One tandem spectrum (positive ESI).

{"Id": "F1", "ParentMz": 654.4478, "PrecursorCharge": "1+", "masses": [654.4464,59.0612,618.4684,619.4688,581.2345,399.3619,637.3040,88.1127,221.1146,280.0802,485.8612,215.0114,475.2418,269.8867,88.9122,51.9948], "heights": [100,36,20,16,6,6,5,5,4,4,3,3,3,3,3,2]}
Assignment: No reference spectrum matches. Formula: undetermined. Low-mass fragments fit 88.1127 C5H14N+, 59.0612 C2H7N2+. Retention 594 s.

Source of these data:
Organism: Homo sapiens
This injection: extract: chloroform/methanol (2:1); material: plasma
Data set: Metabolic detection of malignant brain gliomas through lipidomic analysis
Keywords: Malignant brain gliomas, Lipidomics
